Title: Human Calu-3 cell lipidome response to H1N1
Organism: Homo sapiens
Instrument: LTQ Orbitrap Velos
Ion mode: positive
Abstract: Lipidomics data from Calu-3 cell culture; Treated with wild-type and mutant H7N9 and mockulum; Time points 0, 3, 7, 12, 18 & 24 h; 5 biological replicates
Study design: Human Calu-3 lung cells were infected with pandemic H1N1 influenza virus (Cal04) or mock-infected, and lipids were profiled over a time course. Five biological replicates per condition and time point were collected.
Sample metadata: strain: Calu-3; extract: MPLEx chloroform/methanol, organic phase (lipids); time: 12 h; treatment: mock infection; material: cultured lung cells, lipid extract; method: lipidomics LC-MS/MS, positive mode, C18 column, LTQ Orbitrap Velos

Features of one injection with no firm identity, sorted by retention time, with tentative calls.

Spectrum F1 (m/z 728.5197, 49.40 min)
146.982:999[C2H5NaO4P+] 184.073:301 413.206:24 441.237:35 523.472:472 545.453:765[C33H62NaO4+] 669.446:535[C35H67NaO8P+ loss of C3H9N] 728.519:316[C38H76NNaO8P+ (precursor)]
Result: Ion C38H76NNaO8P+, likely [M+Na]+ of C38H76NO8P; structure open. (p = 0.90)

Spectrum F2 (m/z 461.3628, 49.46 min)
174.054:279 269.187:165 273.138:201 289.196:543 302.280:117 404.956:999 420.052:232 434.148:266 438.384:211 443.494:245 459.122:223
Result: Composition C29H49O4+; not identified further. This scan alone may not settle the call.

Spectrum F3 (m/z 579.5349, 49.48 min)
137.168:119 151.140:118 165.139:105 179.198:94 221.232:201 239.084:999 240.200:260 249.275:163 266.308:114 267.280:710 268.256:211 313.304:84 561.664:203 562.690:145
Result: Composition C37H71O4+; not identified further. This scan alone may not settle the call.

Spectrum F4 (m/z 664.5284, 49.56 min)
184.010:973 244.147:39 297.198:355 325.254:999 327.371:90 343.277:171 345.243:420[C22H33O3+] 381.124:29 401.245:40 527.220:27 565.651:280 603.716:36 621.588:442 646.602:76
Result: Ion formula probably C36H75NO7P+. (p = 0.54)

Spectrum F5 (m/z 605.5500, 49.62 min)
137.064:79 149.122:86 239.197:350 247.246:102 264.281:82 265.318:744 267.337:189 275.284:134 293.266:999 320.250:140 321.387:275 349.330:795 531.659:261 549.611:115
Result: Ion formula probably C39H73O4+.

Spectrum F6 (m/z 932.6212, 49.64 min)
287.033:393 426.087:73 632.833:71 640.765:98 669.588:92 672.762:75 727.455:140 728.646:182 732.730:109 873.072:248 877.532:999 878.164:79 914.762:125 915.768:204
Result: Ion formula probably C49H91NO13P+.

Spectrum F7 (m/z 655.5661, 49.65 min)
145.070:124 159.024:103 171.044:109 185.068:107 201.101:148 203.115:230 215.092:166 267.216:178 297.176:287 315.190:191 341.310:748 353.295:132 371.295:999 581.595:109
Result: Composition C43H75O4+; not identified further. This scan alone may not settle the call.

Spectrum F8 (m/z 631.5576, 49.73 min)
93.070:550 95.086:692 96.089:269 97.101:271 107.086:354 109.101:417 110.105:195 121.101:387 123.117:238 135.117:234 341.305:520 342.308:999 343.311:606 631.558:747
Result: Fragments with one fitting formula: 135.117 C10H15+, 123.117 C9H15+, 121.101 C9H13+, 109.101 C8H13+, 107.086 C8H11+, 97.101 C7H13+, 95.086 C7H11+, 93.070 C7H9+. Formula: undetermined. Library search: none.

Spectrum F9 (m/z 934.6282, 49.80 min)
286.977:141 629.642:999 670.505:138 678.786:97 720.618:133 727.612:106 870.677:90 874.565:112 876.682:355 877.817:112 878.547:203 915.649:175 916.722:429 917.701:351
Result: Ion formula probably C49H91NO13P+. The selected precursor is its M+2 isotope peak.

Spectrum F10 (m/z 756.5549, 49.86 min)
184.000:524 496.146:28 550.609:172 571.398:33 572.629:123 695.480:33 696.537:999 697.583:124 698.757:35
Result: Ion formula probably C42H79NO8P+. This scan alone may not settle the call.

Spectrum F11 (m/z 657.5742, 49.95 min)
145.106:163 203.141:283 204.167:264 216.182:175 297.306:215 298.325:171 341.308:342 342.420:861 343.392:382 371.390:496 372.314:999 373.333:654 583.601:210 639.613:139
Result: Ion formula probably C43H75O4+. The selected precursor is its M+2 isotope peak.

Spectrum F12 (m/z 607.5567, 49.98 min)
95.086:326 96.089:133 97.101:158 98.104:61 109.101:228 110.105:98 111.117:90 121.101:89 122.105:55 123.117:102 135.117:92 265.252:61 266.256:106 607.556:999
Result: Ion formula probably C39H73O4+.

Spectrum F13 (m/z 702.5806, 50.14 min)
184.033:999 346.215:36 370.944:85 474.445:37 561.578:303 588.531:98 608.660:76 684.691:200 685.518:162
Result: Ion formula probably C40H81NO6P+. This scan alone may not settle the call. Some main peaks are unassigned, so the spectrum may be mixed.

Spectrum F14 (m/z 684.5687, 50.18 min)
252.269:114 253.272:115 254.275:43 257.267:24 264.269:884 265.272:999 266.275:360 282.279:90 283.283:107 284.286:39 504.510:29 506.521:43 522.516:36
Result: Ion formula probably C40H79NO5P+. Another ion of the same compound would help confirm this. Some main peaks are unassigned, so the spectrum may be mixed.

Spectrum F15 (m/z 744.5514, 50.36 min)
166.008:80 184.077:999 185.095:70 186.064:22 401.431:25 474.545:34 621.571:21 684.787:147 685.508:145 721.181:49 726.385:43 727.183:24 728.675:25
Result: Ion formula probably C41H79NO8P+.

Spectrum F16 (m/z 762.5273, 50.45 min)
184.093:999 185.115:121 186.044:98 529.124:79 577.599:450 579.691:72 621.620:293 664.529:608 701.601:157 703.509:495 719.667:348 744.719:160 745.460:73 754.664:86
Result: Composition C40H77NO10P+; not identified further. This scan alone may not settle the call.

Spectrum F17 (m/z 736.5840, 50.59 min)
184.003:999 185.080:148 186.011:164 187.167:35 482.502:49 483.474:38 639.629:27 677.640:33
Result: Ion formula probably C40H83NO8P+. This scan alone may not settle the call.

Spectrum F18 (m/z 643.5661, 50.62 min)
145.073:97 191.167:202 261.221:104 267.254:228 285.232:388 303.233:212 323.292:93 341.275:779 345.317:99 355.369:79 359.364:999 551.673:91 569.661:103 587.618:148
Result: Ion formula probably C42H75O4+. This scan alone may not settle the call.

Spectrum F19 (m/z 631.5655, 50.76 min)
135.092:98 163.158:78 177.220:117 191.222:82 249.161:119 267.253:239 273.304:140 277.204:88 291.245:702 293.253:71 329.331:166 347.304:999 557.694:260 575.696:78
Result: Ion formula probably C41H75O4+. This scan alone may not settle the call.

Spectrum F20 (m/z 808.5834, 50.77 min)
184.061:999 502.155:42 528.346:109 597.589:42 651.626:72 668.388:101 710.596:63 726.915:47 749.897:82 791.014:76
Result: Ion formula probably C46H83NO8P+. This scan alone may not settle the call.

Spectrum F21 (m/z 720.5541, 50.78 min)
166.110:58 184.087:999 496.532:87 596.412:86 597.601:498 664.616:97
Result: Ion formula probably C39H79NO8P+. This scan alone may not settle the call.

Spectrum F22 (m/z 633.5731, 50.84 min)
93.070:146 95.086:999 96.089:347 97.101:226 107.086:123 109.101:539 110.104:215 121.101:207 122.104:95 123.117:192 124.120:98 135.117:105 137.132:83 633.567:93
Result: Fragments with one fitting formula: 137.132 C10H17+, 135.117 C10H15+, 123.117 C9H15+, 121.101 C9H13+, 109.101 C8H13+, 107.086 C8H11+, 97.101 C7H13+, 95.086 C7H11+, 93.070 C7H9+. Formula: undetermined. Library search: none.

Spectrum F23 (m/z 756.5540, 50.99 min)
184.037:117[C4H11NO5P+] 500.438:23 502.292:40[C25H45NO7P+] 550.614:43 572.577:139[C39H74NO+] 573.656:29 644.511:36 695.581:47 696.500:999[C39H71NO7P+ loss of C3H8O] 697.420:214 741.261:37
Result: Probably PC 34:3, C42H78NO8P, as [M+H]+. (p = 0.73)

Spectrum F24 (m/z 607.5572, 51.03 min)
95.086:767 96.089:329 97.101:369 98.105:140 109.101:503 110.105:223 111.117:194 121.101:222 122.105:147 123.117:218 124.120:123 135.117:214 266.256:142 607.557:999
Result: Ion formula probably C39H73O4+. The selected precursor is its M+2 isotope peak. (p = 0.56)

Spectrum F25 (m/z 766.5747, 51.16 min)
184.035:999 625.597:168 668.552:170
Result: Ion formula probably C44H81NO7P+. This scan alone may not settle the call.

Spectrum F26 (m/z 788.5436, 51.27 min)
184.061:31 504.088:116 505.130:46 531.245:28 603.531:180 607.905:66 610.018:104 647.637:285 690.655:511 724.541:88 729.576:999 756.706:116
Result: Ion formula probably C42H79NO10P+.

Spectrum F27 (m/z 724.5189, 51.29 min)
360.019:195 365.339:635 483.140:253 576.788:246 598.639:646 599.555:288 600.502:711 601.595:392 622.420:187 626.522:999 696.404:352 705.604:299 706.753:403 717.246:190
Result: Ion formula probably C41H73NO7P+. The selected precursor is its M+2 isotope peak.

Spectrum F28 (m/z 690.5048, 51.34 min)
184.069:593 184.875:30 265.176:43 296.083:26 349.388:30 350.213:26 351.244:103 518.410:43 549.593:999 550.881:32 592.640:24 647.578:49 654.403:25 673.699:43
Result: Ion formula probably C37H73NO8P+.

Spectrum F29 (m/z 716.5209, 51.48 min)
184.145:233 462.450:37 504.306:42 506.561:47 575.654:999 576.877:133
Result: Ion formula probably C39H75NO8P+. Some main peaks are unassigned, so the spectrum may be mixed.
